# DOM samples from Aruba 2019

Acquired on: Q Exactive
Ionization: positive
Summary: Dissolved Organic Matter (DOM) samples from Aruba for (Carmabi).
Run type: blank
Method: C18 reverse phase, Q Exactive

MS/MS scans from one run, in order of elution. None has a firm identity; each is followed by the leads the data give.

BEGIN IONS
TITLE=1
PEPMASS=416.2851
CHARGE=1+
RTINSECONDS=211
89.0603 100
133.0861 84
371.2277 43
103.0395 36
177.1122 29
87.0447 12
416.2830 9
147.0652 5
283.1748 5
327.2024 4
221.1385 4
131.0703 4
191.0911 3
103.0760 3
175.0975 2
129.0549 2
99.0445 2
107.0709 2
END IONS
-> C18H42NO9+; most likely C18H38O9 as [M+NH4]+. No structure assigned. Class: Organooxygen compounds.
Possible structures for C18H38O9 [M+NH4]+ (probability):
- 3,6,9,12,15,18,21,24-octaoxahexacosan-1-ol, CCOCCOCCOCCOCCOCCOCCOCCOCCO 35%
- not listed 65%
Fragment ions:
- m/z 416.2830 C18H42NO9+ (precursor)
- m/z 371.2277 C16H35O9+ loss of C2H7N
- m/z 327.2024 C14H31O8+ loss of C4H11NO
- m/z 283.1748 C12H27O7+
- m/z 221.1385 C10H21O5+
- m/z 177.1122 C8H17O4+
- m/z 147.0652 C6H11O4+
- m/z 133.0861 C6H13O3+
- m/z 131.0703 C6H11O3+
- m/z 103.0395 C4H7O3+
- m/z 89.0603 C4H9O2+
- m/z 87.0447 C4H7O2+

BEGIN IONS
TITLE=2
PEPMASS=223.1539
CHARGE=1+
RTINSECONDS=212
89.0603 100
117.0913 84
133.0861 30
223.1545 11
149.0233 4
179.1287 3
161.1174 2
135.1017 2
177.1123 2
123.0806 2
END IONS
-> Tentatively 3,6,9,12-Tetraoxatetradecan-1-ol, CCOCCOCCOCCOCCO (C10H22O5, [M+H]+). Class: Organooxygen compounds.
Possible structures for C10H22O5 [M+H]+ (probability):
- 3,6,9,12-Tetraoxatetradecan-1-ol, CCOCCOCCOCCOCCO 57%
- not listed 43%
Fragment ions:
- m/z 223.1545 C10H23O5+ (precursor)
- m/z 133.0861 C6H13O3+ loss of C4H10O2
- m/z 117.0913 C6H13O2+
- m/z 89.0603 C4H9O2+

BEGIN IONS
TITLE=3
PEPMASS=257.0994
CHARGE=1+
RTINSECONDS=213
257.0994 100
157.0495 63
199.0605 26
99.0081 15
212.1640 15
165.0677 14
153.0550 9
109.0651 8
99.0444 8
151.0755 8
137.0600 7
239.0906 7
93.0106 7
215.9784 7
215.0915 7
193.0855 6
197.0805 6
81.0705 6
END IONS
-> C10H18NaO6+; most likely C10H18O6 as [M+Na]+. No structure assigned. Another ion of the same compound would help confirm this.
Fragment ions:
- m/z 257.0994 C10H18NaO6+ (precursor)
- m/z 215.0915 C10H15O5+ loss of H3NaO
- m/z 197.0805 C10H13O4+ loss of H5NaO2
- m/z 157.0495 C7H9O4+
- m/z 153.0550 C8H9O3+
- m/z 151.0755 C9H11O2+
- m/z 137.0600 C8H9O2+
- m/z 109.0651 C7H9O+
- m/z 99.0444 C5H7O2+
- m/z 99.0081 C4H3O3+
- m/z 81.0705 C6H9+

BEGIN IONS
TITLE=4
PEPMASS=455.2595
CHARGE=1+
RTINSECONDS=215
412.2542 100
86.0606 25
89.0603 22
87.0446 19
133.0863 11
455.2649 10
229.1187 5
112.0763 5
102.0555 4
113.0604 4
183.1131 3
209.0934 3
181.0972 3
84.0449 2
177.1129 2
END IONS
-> Losses from the precursor: HNCO to 412.2542. Low-mass fragments fit 133.0863 C6H13O3+, 112.0763 C6H10NO+, 89.0603 C4H9O2+, 87.0446 C4H7O2+, 86.0606 C4H8NO+. Formula candidates: C19H39N2O10+, score 0.40. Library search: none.

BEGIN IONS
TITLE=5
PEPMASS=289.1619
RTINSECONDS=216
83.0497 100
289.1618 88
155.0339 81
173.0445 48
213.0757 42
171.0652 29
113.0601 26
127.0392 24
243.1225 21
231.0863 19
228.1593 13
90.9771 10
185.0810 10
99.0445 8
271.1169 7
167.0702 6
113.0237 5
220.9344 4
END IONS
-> Best ion formula, uncertain: C12H26NaO6+. Another ion of the same compound would help confirm this.

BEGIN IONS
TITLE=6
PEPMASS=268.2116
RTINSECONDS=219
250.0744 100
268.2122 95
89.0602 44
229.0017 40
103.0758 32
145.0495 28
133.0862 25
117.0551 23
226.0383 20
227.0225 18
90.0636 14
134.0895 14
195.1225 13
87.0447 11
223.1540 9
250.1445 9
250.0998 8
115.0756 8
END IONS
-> Best ion formula, uncertain: C12H30NO5+. A better scan would help confirm this.

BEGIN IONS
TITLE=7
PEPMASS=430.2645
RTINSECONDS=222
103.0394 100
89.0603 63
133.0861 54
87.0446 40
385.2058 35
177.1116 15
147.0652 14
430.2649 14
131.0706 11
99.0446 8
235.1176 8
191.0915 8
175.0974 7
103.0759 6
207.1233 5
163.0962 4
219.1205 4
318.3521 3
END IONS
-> Tentatively CCOC(=O)COCCOCCOCCOCCOCCOCCOCCO (C18H36O10, [M+NH4]+). Class: Carboxylic acids and derivatives.
Possible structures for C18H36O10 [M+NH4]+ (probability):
- CCOC(=O)COCCOCCOCCOCCOCCOCCOCCO 69%
- COC(=O)CCOCCOCCOCCOCCOCCOCCOCCO 5%
- not listed 26%
Fragment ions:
- m/z 430.2649 C18H40NO10+ (precursor)
- m/z 235.1176 C10H19O6+
- m/z 207.1233 C9H19O5+
- m/z 191.0915 C8H15O5+
- m/z 177.1116 C8H17O4+
- m/z 175.0974 C8H15O4+
- m/z 163.0962 C7H15O4+
- m/z 147.0652 C6H11O4+
- m/z 133.0861 C6H13O3+
- m/z 131.0706 C6H11O3+
- m/z 103.0759 C5H11O2+
- m/z 103.0394 C4H7O3+
- m/z 99.0446 C5H7O2+
- m/z 89.0603 C4H9O2+
- m/z 87.0446 C4H7O2+

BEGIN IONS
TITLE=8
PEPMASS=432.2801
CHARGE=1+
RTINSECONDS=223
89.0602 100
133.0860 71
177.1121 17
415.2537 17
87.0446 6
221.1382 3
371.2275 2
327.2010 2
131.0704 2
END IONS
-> Likely Nonaethylene glycol, OCCOCCOCCOCCOCCOCCOCCOCCOCCO (C18H38O10, [M+NH4]+). Class: Organooxygen compounds.
Possible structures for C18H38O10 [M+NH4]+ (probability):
- Nonaethylene glycol, OCCOCCOCCOCCOCCOCCOCCOCCOCCO 88%
- not listed 12%
Fragment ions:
- m/z 415.2537 C18H39O10+ loss of NH3
- m/z 177.1121 C8H17O4+
- m/z 133.0860 C6H13O3+
- m/z 89.0602 C4H9O2+
- m/z 87.0446 C4H7O2+

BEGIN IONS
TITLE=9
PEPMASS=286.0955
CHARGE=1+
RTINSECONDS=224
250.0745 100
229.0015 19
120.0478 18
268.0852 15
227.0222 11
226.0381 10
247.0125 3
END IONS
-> Losses from the precursor: H2O to 268.0852, 2 H2O to 250.0745, C3H9N to 227.0222. Formula candidates: C9H20NO7S+, score 0.89. The first would be C9H19NO7S as [M+H]+. If C9H20NO7S+: fragment formulas: 268.0852 C9H18NO6S+, 250.0745 C9H16NO5S+, 227.0222 C6H11O7S+, 226.0381 C6H12NO6S+, 120.0478 C4H10NOS+. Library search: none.

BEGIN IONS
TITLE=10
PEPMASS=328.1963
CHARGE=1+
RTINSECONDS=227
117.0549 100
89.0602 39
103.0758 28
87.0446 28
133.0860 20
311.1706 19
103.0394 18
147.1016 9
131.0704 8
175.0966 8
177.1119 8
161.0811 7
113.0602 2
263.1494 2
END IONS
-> Likely COC(=O)COCCOCCOCCOCCOCCO (C13H26O8, [M+NH4]+). Class: Carboxylic acids and derivatives.
Possible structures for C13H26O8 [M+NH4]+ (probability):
- COC(=O)COCCOCCOCCOCCOCCO 71%
- not listed 29%
Fragment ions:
- m/z 311.1706 C13H27O8+ loss of NH3
- m/z 177.1119 C8H17O4+
- m/z 175.0966 C8H15O4+
- m/z 161.0811 C7H13O4+
- m/z 147.1016 C7H15O3+
- m/z 133.0860 C6H13O3+
- m/z 131.0704 C6H11O3+
- m/z 117.0549 C5H9O3+
- m/z 103.0758 C5H11O2+
- m/z 103.0394 C4H7O3+
- m/z 89.0602 C4H9O2+
- m/z 87.0446 C4H7O2+

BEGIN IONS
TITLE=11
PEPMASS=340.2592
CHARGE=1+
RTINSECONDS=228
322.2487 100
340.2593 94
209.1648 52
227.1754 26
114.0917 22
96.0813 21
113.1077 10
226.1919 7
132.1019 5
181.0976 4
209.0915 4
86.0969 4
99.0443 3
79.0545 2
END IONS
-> Likely O=C1CCCCCNC(=O)CCCCCNC(=O)CCCCCN1 (C18H33N3O3, [M+H]+). Class: Lactams.
Possible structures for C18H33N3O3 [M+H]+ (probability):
- O=C1CCCCCNC(=O)CCCCCNC(=O)CCCCCN1 74%
- not listed 26%
Fragment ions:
- m/z 340.2593 C18H34N3O3+ (precursor)
- m/z 322.2487 C18H32N3O2+ loss of H2O
- m/z 227.1754 C12H23N2O2+
- m/z 226.1919 C12H24N3O+
- m/z 209.1648 C12H21N2O+
- m/z 181.0976 C9H13N2O2+
- m/z 132.1019 C6H14NO2+
- m/z 114.0917 C6H12NO+
- m/z 113.1077 C6H13N2+
- m/z 96.0813 C6H10N+

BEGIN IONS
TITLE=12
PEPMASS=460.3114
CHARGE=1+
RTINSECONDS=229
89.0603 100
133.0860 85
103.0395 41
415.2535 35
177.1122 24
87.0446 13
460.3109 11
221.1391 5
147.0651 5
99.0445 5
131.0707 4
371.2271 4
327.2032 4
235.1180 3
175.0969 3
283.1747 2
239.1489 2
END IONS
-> Tentatively PEG-10EO, CCOCCOCCOCCOCCOCCOCCOCCOCCOCCO (C20H42O10, [M+NH4]+). Class: Organooxygen compounds.
Possible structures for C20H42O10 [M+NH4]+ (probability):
- PEG-10EO, CCOCCOCCOCCOCCOCCOCCOCCOCCOCCO 54%
- not listed 46%
Fragment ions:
- m/z 460.3109 C20H46NO10+ (precursor)
- m/z 415.2535 C18H39O10+ loss of C2H7N
- m/z 371.2271 C16H35O9+ loss of C4H11NO
- m/z 221.1391 C10H21O5+
- m/z 177.1122 C8H17O4+
- m/z 147.0651 C6H11O4+
- m/z 133.0860 C6H13O3+
- m/z 131.0707 C6H11O3+
- m/z 103.0395 C4H7O3+
- m/z 99.0445 C5H7O2+
- m/z 89.0603 C4H9O2+
- m/z 87.0446 C4H7O2+

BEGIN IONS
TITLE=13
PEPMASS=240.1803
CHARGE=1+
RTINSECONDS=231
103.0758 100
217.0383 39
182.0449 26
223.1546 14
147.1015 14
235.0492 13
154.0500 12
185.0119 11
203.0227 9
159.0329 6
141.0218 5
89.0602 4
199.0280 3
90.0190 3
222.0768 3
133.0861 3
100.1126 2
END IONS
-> Likely Tetraglyme, COCCOCCOCCOCCOC (C10H22O5, [M+NH4]+). Class: Organooxygen compounds.
Possible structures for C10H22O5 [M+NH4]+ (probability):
- Tetraglyme, COCCOCCOCCOCCOC 84%
- not listed 16%
Fragment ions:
- m/z 223.1546 C10H23O5+ loss of NH3
- m/z 147.1015 C7H15O3+ loss of C3H11NO2
- m/z 103.0758 C5H11O2+
- m/z 89.0602 C4H9O2+

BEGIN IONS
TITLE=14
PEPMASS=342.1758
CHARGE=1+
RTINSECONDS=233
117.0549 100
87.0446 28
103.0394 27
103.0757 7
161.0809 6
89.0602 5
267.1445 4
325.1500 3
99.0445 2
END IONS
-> Tentatively COC(=O)COCCOCCOCCOCCOCC(=O)O (C13H24O9, [M+NH4]+). Class: Carboxylic acids and derivatives.
Possible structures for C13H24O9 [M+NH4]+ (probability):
- COC(=O)COCCOCCOCCOCCOCC(=O)O 59%
- not listed 41%
Fragment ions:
- m/z 161.0809 C7H13O4+
- m/z 117.0549 C5H9O3+
- m/z 103.0757 C5H11O2+
- m/z 103.0394 C4H7O3+
- m/z 89.0602 C4H9O2+
- m/z 87.0446 C4H7O2+

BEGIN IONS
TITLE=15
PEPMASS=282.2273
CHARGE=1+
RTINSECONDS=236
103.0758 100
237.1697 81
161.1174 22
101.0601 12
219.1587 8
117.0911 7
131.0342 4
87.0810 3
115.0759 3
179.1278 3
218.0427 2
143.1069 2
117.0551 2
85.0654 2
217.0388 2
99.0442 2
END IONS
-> C13H32NO5+; most likely C13H28O5 as [M+NH4]+. No structure assigned.
Fragment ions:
- m/z 237.1697 C11H25O5+ loss of C2H7N
- m/z 219.1587 C11H23O4+ loss of C2H9NO
- m/z 117.0911 C6H13O2+
- m/z 103.0758 C5H11O2+
- m/z 101.0601 C5H9O2+

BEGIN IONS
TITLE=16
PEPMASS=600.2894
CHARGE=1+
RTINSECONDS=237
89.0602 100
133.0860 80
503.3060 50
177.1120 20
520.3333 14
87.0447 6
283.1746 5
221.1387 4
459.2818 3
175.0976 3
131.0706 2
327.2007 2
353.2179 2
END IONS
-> Tentatively O=S(=O)(O)OCCOCCOCCOCCOCCOCCOCCOCCOCCOCCOCCO (C22H46O15S, [M+NH4]+).
Possible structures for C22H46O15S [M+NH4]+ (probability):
- O=S(=O)(O)OCCOCCOCCOCCOCCOCCOCCOCCOCCOCCOCCO 67%
- not listed 33%
Fragment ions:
- m/z 503.3060 C22H47O12+ loss of H3NO3S
- m/z 221.1387 C10H21O5+
- m/z 177.1120 C8H17O4+
- m/z 133.0860 C6H13O3+
- m/z 89.0602 C4H9O2+
- m/z 87.0447 C4H7O2+

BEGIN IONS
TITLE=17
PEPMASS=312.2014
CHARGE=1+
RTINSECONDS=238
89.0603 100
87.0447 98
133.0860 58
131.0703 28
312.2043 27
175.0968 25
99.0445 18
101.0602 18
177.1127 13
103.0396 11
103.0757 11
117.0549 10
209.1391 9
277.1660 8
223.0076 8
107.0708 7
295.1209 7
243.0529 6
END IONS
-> C13H30NO7+; most likely C13H26O7 as [M+NH4]+. No structure assigned.
Possible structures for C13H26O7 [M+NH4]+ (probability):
- COCCOCCOCCOCCOCCC(=O)OC 29%
- OCCOCCOCCOCCOCCOCC1CO1 4%
- COCCOCCOCCOCCOCCOCC=O 4%
- not listed 63%
Fragment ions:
- m/z 312.2043 C13H30NO7+ (precursor)
- m/z 277.1660 C13H25O6+ loss of H2O + NH3
- m/z 209.1391 C9H21O5+
- m/z 177.1127 C8H17O4+
- m/z 133.0860 C6H13O3+
- m/z 131.0703 C6H11O3+
- m/z 117.0549 C5H9O3+
- m/z 107.0708 C4H11O3+
- m/z 103.0757 C5H11O2+
- m/z 103.0396 C4H7O3+
- m/z 101.0602 C5H9O2+
- m/z 99.0445 C5H7O2+
- m/z 89.0603 C4H9O2+
- m/z 87.0447 C4H7O2+

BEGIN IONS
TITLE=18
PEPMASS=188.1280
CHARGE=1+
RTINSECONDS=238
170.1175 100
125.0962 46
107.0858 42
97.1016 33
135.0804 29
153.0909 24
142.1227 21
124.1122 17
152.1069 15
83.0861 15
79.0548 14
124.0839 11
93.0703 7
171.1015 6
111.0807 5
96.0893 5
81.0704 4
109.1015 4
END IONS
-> Tentatively 9-amino-9-oxononanoic acid, NC(=O)CCCCCCCC(=O)O (C9H17NO3, [M+H]+). Class: Fatty Acyls.
Possible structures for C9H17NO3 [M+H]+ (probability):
- 9-amino-9-oxononanoic acid, NC(=O)CCCCCCCC(=O)O 53%
- 8-amino-7-oxononanoic acid, CC(N)C(=O)CCCCCC(=O)O 7%
- 8-amino-2-methyl-8-oxooctanoic acid, CC(CCCCCC(N)=O)C(=O)O 5%
- not listed 35%
Fragment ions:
- m/z 171.1015 C9H15O3+ loss of NH3
- m/z 170.1175 C9H16NO2+ loss of H2O
- m/z 153.0909 C9H13O2+ loss of H2O + NH3
- m/z 152.1069 C9H14NO+ loss of 2 H2O
- m/z 142.1227 C8H16NO+ loss of CH2O2
- m/z 135.0804 C9H11O+ loss of 2 H2O + NH3
- m/z 125.0962 C8H13O+ loss of CH5NO2
- m/z 124.1122 C8H14N+ loss of CH2O2 + H2O
- m/z 111.0807 C7H11O+ loss of C2H7NO2
- m/z 107.0858 C8H11+ loss of CH7NO3
- m/z 97.1016 C7H13+ loss of C2H5NO3
- m/z 93.0703 C7H9+ loss of C2H9NO3
- m/z 83.0861 C6H11+
- m/z 81.0704 C6H9+
- m/z 79.0548 C6H7+

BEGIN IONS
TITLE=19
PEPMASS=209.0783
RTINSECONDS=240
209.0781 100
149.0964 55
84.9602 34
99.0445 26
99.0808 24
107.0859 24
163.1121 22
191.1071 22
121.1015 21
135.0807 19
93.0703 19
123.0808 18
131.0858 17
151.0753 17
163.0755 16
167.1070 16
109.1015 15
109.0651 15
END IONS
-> C9H14NaO4+; most likely C9H14O4 as [M+Na]+. No structure assigned. Another ion of the same compound would help confirm this.
Fragment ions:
- m/z 209.0781 C9H14NaO4+ (precursor)
- m/z 151.0753 C9H11O2+ loss of H3NaO2
- m/z 135.0807 C9H11O+ loss of H3NaO3
- m/z 123.0808 C8H11O+ loss of CH3NaO3
- m/z 109.0651 C7H9O+
- m/z 107.0859 C8H11+
- m/z 99.0808 C6H11O+
- m/z 99.0445 C5H7O2+
- m/z 93.0703 C7H9+

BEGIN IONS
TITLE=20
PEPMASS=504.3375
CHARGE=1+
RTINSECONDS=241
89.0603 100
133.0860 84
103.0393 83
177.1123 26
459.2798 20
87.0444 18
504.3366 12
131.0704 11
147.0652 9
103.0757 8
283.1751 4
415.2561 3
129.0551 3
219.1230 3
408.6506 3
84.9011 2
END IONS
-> C22H50NO11+; most likely C22H46O11 as [M+NH4]+. No structure assigned. Class: Organooxygen compounds.
Possible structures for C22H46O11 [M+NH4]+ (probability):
- CCOCCOCCOCCOCCOCCOCCOCCOCCOCCOCCO 30%
- not listed 70%
Fragment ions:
- m/z 504.3366 C22H50NO11+ (precursor)
- m/z 459.2798 C20H43O11+ loss of C2H7N
- m/z 177.1123 C8H17O4+
- m/z 147.0652 C6H11O4+
- m/z 133.0860 C6H13O3+
- m/z 131.0704 C6H11O3+
- m/z 103.0757 C5H11O2+
- m/z 103.0393 C4H7O3+
- m/z 89.0603 C4H9O2+
- m/z 87.0444 C4H7O2+

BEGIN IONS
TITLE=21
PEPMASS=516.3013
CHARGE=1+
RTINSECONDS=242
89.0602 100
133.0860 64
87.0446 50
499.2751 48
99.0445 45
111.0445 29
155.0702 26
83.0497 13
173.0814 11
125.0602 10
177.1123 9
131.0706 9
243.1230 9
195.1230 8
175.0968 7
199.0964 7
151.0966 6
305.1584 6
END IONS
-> Best ion formula, uncertain: C22H46NO12+.
Possible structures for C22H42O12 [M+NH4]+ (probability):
- OCCOCCOCCOCCOC1COC2C(OCCOCCOCCOCCO)COC12 28%
- O=C(CCCCC(=O)OCCOCCOCCOCCO)OCCOCCOCCOCCO 6%
- OCCOCCOCCOCCOCCOC1COC2C(OCCOCCOCCO)COC12 (in silico) 3%
- not listed 63%
Fragment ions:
- m/z 499.2751 C22H43O12+ loss of NH3
- m/z 243.1230 C12H19O5+
- m/z 199.0964 C10H15O4+
- m/z 195.1230 C8H19O5+
- m/z 177.1123 C8H17O4+
- m/z 175.0968 C8H15O4+
- m/z 173.0814 C8H13O4+
- m/z 155.0702 C8H11O3+
- m/z 151.0966 C6H15O4+
- m/z 133.0860 C6H13O3+
- m/z 131.0706 C6H11O3+
- m/z 125.0602 C7H9O2+
- m/z 111.0445 C6H7O2+
- m/z 99.0445 C5H7O2+
- m/z 89.0602 C4H9O2+
- m/z 87.0446 C4H7O2+
- m/z 83.0497 C5H7O+

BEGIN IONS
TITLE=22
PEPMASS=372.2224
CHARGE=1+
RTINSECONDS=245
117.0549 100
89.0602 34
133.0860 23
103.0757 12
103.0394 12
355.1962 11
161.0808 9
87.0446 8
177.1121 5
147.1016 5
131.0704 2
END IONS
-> Likely COC(=O)COCCOCCOCCOCCOCCOCCO (C15H30O9, [M+NH4]+). Class: Carboxylic acids and derivatives.
Possible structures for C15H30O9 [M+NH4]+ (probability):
- COC(=O)COCCOCCOCCOCCOCCOCCO 73%
- O=C(O)CCOCCOCCOCCOCCOCCOCCO 5%
- not listed 22%
Fragment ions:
- m/z 355.1962 C15H31O9+ loss of NH3
- m/z 177.1121 C8H17O4+
- m/z 161.0808 C7H13O4+
- m/z 147.1016 C7H15O3+
- m/z 133.0860 C6H13O3+
- m/z 117.0549 C5H9O3+
- m/z 103.0757 C5H11O2+
- m/z 103.0394 C4H7O3+
- m/z 89.0602 C4H9O2+
- m/z 87.0446 C4H7O2+

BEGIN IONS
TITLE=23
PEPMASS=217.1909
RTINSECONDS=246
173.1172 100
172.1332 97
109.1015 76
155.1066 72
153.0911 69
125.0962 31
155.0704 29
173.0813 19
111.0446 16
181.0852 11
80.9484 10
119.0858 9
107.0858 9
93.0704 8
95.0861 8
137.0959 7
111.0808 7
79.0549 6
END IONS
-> The ion at 109.1015 would be the monomer if this is a proton-bound dimer. Losses from the precursor: C2H7N to 172.1332. Low-mass fragments fit 172.1332 C9H18NO2+. Formula: undetermined. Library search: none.

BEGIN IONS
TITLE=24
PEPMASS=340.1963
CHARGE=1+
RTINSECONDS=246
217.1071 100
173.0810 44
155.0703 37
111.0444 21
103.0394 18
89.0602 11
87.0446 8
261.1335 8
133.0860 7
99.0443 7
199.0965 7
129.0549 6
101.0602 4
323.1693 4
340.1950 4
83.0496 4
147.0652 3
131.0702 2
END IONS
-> C14H30NO8+; most likely C14H26O8 as [M+NH4]+. No structure assigned. Class: Fatty Acyls.
Possible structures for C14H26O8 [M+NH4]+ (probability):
- bis[2-(2-hydroxyethoxy)ethyl] hexanedioate, O=C(CCCCC(=O)OCCOCCO)OCCOCCO 46%
- not listed 54%
Fragment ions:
- m/z 340.1950 C14H30NO8+ (precursor)
- m/z 261.1335 C12H21O6+ loss of C2H9NO2
- m/z 173.0810 C8H13O4+
- m/z 155.0703 C8H11O3+
- m/z 133.0860 C6H13O3+
- m/z 129.0549 C6H9O3+
- m/z 111.0444 C6H7O2+
- m/z 103.0394 C4H7O3+
- m/z 101.0602 C5H9O2+
- m/z 99.0443 C5H7O2+
- m/z 89.0602 C4H9O2+
- m/z 87.0446 C4H7O2+

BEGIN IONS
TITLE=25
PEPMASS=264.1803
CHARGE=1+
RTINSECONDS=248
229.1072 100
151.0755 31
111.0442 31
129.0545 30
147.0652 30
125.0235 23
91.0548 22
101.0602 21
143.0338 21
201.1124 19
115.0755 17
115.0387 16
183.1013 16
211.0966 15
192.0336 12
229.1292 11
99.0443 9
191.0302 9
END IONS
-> Low-mass fragments fit 115.0755 C6H11O2+, 101.0602 C5H9O2+, 91.0548 C7H7+. Formula: undetermined. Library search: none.
